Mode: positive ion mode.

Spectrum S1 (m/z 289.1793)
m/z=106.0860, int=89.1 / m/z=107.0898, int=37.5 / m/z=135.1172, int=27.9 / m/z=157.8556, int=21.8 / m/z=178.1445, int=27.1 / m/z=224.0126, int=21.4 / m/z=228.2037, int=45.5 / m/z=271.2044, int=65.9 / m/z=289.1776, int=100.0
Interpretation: Tentative composition C18H25O3+. Another ion of the same compound would help confirm this. Retention 44.5 min.

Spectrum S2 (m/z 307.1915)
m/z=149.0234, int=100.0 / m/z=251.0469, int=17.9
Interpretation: Likely formula C18H26O4 ([M+H]+, ion C18H27O4+). Likely class: Benzene and substituted derivatives. Retention 44.7 min.
Fragment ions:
  m/z 149.0234 C8H5O3+
Possible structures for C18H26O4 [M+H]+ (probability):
  0.30 Dipentyl phthalate, CCCCCOC(=O)c1ccccc1C(=O)OCCCCC
  0.04 Diisopentyl phthalate, CC(C)CCOC(=O)c1ccccc1C(=O)OCCC(C)C
  0.03 1-O-butyl 2-O-hexyl benzene-1,2-dicarboxylate, CCCCCCOC(=O)c1ccccc1C(=O)OCCCC
  0.63 other

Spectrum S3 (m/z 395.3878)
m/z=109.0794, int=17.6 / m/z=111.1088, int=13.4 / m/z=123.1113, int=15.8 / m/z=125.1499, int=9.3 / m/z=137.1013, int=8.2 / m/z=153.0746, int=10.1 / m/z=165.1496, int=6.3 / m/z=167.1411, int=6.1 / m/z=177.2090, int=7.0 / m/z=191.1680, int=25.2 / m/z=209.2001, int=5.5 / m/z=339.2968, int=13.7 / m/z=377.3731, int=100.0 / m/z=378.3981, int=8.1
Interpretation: Tentative composition C26H51O2+. Retention 44.1 min.

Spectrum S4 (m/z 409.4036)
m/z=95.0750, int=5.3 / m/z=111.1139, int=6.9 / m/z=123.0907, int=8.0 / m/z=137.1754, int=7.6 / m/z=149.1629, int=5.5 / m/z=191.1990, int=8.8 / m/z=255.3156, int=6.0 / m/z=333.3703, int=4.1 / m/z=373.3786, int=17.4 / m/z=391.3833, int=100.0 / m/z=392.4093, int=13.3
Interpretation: The ion is C27H53O2+. This scan alone may not settle the call. Some main peaks are unassigned, so the spectrum may be mixed. Retention 44.9 min.

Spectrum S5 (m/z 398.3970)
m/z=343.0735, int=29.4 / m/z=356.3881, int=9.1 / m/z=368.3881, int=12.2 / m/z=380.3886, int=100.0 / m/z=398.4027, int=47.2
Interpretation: Precursor loses CH2O to 368.3881. Ranked ion formulas (unconfirmed): C25H52NO2+ 0.77. Top candidate: [M+H]+ of C25H51NO2. Assuming C25H52NO2+: peaks explained: 380.3886 C25H50NO+, 368.3881 C24H50NO+, 356.3881 C23H50NO+. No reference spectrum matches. Retention 43.8 min.

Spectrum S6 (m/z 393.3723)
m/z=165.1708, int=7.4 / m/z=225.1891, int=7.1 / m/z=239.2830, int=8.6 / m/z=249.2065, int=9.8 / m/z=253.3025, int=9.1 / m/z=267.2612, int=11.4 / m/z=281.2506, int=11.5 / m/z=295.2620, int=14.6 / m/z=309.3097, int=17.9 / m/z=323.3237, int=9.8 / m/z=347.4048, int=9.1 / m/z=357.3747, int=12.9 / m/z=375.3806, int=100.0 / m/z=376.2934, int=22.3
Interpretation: Tentative composition C26H49O2+. This scan alone may not settle the call. Some main peaks are unassigned, so the spectrum may be mixed. Retention 45.1 min.

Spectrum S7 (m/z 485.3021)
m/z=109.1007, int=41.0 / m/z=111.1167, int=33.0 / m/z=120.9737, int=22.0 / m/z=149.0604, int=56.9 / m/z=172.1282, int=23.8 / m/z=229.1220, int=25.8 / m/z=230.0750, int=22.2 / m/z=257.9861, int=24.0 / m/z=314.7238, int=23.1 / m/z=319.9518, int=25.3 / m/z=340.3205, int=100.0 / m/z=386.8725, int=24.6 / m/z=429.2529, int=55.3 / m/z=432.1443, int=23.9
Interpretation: Low-mass fragments fit 111.1167 C8H15+, 109.1007 C8H13+. No formula scored well. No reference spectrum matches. Retention 43.7 min.

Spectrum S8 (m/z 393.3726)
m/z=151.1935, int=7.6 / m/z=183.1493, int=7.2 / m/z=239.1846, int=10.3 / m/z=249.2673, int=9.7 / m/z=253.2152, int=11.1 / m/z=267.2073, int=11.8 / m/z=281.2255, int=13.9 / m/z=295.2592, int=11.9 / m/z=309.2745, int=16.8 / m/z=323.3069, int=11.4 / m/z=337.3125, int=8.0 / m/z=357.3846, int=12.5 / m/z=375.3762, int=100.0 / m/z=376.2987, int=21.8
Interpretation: Tentative composition C26H49O2+. This scan alone may not settle the call. Some main peaks are unassigned, so the spectrum may be mixed. Retention 44.0 min.

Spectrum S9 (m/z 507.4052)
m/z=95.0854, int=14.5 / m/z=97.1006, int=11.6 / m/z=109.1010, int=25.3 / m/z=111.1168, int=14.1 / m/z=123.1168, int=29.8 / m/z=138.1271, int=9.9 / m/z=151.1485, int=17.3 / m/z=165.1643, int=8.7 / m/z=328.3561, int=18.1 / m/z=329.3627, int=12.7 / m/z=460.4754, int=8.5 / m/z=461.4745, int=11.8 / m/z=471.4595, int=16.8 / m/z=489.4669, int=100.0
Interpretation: Low-mass fragments fit 165.1643 C12H21+, 151.1485 C11H19+, 138.1271 C9H16N+, 123.1168 C9H15+, 111.1168 C8H15+, 109.1010 C8H13+, 97.1006 C7H13+, 95.0854 C7H11+. No formula scored well. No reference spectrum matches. Retention 45.1 min.

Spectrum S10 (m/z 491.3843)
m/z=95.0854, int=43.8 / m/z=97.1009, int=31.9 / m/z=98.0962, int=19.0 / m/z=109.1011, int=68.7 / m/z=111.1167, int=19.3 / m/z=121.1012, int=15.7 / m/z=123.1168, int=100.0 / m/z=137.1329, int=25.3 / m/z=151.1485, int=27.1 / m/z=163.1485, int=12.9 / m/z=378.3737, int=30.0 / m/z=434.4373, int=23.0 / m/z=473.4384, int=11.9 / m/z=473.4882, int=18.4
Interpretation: Ranked ion formulas (unconfirmed): C29H51N2O4+ 0.68. Top candidate: [M+H]+ of C29H50N2O4. Assuming C29H51N2O4+: fragment formulas: 378.3737 C25H48NO+, 163.1485 C12H19+, 151.1485 C11H19+, 137.1329 C10H17+, 123.1168 C9H15+, 121.1012 C9H13+, 111.1167 C8H15+, 109.1011 C8H13+, 98.0962 C6H12N+, 97.1009 C7H13+, 95.0854 C7H11+. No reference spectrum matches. Retention 44.5 min.

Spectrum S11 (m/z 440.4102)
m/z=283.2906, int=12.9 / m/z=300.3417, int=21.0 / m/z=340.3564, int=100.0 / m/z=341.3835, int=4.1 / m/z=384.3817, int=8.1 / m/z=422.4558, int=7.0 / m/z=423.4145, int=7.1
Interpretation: Likely formula C27H53NO3 ([M+H]+, ion C27H54NO3+). This scan alone may not settle the call. Retention 43.9 min.
Fragment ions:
  m/z 340.3564 C22H46NO+
Possible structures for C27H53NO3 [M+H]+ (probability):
  0.18 CCCCCCCCCCCCCCCC(=O)OCCN1C(C)(C)CC(O)CC1(C)C (in silico)
  0.82 other

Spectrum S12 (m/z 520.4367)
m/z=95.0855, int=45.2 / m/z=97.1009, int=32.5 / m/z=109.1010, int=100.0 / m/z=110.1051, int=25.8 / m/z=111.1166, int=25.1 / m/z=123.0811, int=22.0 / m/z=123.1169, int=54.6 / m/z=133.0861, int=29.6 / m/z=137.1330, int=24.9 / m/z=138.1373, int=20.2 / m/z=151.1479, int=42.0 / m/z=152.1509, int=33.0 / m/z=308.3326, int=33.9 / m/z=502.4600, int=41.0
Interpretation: Ranked ion formulas (unconfirmed): C32H58NO4+ 0.57. Assuming C32H58NO4+: peaks explained: 308.3326 C21H42N+, 151.1479 C11H19+, 137.1330 C10H17+, 123.1169 C9H15+, 123.0811 C8H11O+, 111.1166 C8H15+, 109.1010 C8H13+, 97.1009 C7H13+, 95.0855 C7H11+. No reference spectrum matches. Retention 44.3 min.

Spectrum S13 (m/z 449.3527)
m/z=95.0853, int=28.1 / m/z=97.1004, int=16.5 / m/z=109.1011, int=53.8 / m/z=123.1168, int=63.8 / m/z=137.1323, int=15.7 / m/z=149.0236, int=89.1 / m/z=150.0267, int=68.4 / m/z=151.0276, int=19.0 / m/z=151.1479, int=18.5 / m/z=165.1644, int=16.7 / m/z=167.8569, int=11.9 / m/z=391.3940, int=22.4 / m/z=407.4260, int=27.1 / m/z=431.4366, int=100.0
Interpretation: Low-mass fragments fit 165.1644 C12H21+, 151.1479 C11H19+, 137.1323 C10H17+, 123.1168 C9H15+, 109.1011 C8H13+, 95.0853 C7H11+. No formula scored well. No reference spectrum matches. Retention 44.6 min.

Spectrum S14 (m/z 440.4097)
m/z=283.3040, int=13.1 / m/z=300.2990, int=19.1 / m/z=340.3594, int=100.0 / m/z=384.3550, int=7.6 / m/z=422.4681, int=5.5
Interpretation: The ion is C27H54NO3+. This scan alone may not settle the call. Retention 45.0 min.

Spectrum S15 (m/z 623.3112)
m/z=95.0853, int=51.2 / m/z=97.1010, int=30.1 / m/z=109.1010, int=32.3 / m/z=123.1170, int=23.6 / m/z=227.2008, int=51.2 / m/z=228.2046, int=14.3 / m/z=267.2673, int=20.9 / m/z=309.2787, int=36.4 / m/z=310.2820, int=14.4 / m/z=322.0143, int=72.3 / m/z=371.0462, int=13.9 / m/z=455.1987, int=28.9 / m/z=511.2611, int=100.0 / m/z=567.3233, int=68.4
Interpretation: Low-mass fragments fit 123.1170 C9H15+, 109.1010 C8H13+, 97.1010 C7H13+, 95.0853 C7H11+. Ranked ion formulas (unconfirmed): C38H43N2O6+ 0.16. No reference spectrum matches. Retention 45.0 min.

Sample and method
Organism or sample type: Homo sapiens
Mass spectrometer: LTQ Orbitrap Velos
This injection: method: lipidomics, positive mode, HSS T3 column, LTQ Orbitrap Velos; extract: MPLEx chloroform phase (lipids); time: 36 h; material: primary human microvascular endothelial cells; treatment: icMERS-CoV infection
Project: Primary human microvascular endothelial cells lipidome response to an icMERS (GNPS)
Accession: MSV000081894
